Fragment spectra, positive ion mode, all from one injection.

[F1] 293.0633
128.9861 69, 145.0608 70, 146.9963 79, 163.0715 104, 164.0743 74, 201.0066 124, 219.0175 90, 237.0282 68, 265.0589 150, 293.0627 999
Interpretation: Small ions: 145.0608 C5H9N2O3+. RT 90 s.

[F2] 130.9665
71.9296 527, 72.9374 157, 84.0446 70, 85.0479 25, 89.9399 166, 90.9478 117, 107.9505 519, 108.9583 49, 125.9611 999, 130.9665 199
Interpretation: Likely inorganic or metal-containing ion. RT 43 s.

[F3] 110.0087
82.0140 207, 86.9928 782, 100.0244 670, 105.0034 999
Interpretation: Probably not a sample metabolite as such: magnesium adduct ion, MgC3H4NO2+. RT 56 s.

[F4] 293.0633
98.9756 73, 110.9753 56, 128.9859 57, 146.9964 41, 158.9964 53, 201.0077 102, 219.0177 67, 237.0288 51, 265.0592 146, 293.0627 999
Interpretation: Best ion formula, uncertain: C9H18KO8+. Another ion of the same compound would help confirm this. RT 80 s.

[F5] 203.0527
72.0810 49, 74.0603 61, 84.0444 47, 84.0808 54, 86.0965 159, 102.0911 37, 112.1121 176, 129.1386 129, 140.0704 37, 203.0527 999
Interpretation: Small ions: 84.0444 C4H6NO+. RT 76 s.

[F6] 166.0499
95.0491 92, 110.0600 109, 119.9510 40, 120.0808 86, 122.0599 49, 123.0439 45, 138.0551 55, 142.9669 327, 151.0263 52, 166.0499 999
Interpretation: Likely formula C8H7NO3 ([M+H]+, ion C8H8NO3+). RT 37 s.

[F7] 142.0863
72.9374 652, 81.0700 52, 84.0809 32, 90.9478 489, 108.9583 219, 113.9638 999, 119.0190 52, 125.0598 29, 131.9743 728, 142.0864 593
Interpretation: Best ion formula, uncertain: C7H12NO2+. Much of the strong signal is not assigned to this ion. RT 46 s.

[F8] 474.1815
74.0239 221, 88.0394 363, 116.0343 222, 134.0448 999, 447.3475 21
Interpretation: Small ions: 116.0343 C4H6NO3+, 88.0394 C3H6NO2+, 74.0239 C2H4NO2+. RT 87 s.

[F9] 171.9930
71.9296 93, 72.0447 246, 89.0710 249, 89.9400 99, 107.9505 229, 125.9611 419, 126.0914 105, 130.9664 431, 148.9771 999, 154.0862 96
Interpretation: Probably not a sample metabolite as such: iron adduct ion, FeC4H8N2O2+. RT 45 s.

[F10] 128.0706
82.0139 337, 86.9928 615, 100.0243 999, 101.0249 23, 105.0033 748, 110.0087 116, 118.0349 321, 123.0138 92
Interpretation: Best ion formula, uncertain: C6H10NO2+. Much of the strong signal is not assigned to this ion. RT 47 s.

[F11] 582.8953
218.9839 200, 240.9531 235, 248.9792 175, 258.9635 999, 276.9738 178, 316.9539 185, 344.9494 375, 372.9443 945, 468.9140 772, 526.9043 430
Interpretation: Likely inorganic or metal-containing ion. RT 51 s.

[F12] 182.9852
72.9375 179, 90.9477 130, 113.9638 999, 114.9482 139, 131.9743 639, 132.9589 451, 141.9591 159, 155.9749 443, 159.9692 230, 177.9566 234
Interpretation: Likely inorganic or metal-containing ion. RT 43 s.

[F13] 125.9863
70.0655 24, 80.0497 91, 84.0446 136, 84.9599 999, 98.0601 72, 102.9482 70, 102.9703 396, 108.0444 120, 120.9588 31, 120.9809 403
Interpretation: Probably not a sample metabolite as such: calcium adduct ion, CaC3H4NO2+. RT 44 s.

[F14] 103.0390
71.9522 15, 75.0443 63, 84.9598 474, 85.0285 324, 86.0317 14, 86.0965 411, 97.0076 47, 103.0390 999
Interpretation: Neutral losses: H2O to 85.0285, CO to 75.0443. Small ions: 85.0285 C4H5O2+, 75.0443 C3H7O2+. RT 44 s.

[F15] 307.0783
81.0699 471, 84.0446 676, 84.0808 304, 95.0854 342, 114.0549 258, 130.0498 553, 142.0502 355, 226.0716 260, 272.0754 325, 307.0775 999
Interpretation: Small ions: 142.0502 C6H8NO3+, 130.0498 C5H8NO3+, 114.0549 C5H8NO2+, 95.0854 C7H11+, 84.0808 C5H10N+, 84.0446 C4H6NO+, 81.0699 C6H9+. Ranked ion formulas (unconfirmed): C11H19N2O4S2+ (score 0.12, explains 91%). RT 103 s.

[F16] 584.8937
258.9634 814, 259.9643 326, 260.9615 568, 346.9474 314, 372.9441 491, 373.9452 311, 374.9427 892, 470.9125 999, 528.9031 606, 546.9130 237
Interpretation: Likely inorganic or metal-containing ion. RT 53 s.

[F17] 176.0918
84.0446 692 C4H6NO+, 85.0285 51 C4H5O2+, 95.0492 49 C6H7O+, 97.0285 71 C5H5O2+, 130.0500 207 C5H8NO3+, 130.0863 222 C6H12NO2+, 132.0211 999, 140.0707 133 C7H10NO2+, 158.0813 57 C7H12NO3+, 176.0919 89 C7H14NO4+ precursor
Interpretation: Composition C7H14NO4+; not identified further. Likely class: Carboxylic acids and derivatives. RT 77 s.

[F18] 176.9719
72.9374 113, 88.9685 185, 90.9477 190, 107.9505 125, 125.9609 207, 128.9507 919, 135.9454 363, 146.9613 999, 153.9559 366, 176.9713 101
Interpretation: Likely inorganic or metal-containing ion. RT 34 s.

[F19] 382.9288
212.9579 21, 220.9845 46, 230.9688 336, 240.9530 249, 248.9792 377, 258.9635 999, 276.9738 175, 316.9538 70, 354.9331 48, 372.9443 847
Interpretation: Likely inorganic or metal-containing ion. RT 52 s.

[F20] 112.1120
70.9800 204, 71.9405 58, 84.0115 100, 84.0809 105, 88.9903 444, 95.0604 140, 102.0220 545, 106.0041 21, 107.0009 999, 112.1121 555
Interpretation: Composition C7H14N+; not identified further. A better scan would help confirm this. Much of the strong signal is not assigned to this ion. RT 55 s.

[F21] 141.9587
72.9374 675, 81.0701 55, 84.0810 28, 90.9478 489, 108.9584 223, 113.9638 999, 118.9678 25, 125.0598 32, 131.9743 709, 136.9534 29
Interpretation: Likely inorganic or metal-containing ion. RT 41 s.

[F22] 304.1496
70.0654 52 C4H8N+, 86.0602 72 C4H8NO+, 102.0550 50 C4H8NO2+, 114.0550 357 C5H8NO2+ (*CN1CCC1C(=O)O), 141.1023 97 C7H13N2O+, 142.0864 54 C7H12NO2+, 142.1227 81 C8H16NO+, 185.0922 999 C8H13N2O3+, 286.1394 388 C12H20N3O5+, 304.1487 49 C12H22N3O6+ precursor
Interpretation: [M+H]+ of C12H21N3O6, probably Nicotianamine, NC(CCNC(CCN1CCC1C(=O)O)C(=O)O)C(=O)O. RT 63 s.
Possible structures for C12H21N3O6 [M+H]+ (probability): Nicotianamine, NC(CCNC(CCN1CCC1C(=O)O)C(=O)O)C(=O)O: 75%; something else: 25%

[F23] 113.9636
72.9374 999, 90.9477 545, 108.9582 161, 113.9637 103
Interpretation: Probably not a sample metabolite as such: iron adduct ion, FeC2H4NO+. RT 31 s.

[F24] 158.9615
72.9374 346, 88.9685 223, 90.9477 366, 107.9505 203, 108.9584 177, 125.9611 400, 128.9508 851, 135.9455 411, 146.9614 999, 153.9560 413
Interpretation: Likely inorganic or metal-containing ion. RT 43 s.

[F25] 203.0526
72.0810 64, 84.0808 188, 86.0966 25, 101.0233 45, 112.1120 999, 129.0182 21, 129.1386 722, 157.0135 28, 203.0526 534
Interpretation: Not annotated. RT 99 s.

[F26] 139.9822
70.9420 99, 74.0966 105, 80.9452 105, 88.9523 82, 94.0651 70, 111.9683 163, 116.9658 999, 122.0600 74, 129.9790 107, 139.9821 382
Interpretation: Likely inorganic or metal-containing ion. RT 37 s.

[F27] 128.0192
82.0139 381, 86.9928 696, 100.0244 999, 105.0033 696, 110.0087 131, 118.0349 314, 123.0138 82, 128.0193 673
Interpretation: Probably not a sample metabolite as such: magnesium adduct ion, MgC3H6NO3+. RT 47 s.

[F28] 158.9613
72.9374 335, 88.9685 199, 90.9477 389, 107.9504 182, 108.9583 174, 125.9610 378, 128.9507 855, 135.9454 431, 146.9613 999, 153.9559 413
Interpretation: Likely inorganic or metal-containing ion. RT 100 s.

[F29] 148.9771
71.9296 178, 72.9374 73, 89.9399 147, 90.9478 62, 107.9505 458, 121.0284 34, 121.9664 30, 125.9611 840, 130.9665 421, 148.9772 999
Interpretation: Probably not a sample metabolite as such: iron adduct ion, FeC2H7NO3+. RT 42 s.

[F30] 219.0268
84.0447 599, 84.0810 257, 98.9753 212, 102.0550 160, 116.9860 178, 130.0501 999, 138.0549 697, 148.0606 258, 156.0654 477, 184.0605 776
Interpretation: Small ions: 130.0501 C5H8NO3+, 102.0550 C4H8NO2+, 84.0447 C4H6NO+. RT 66 s.

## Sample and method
Source: Solanum lycopersicum
Acquired on: Q Exactive
Time: 48h
Extract: methanol-water (1:1)
Method: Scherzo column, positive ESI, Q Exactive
Material: Seedling
Dataset: Tomato Endophyte Positive Mode
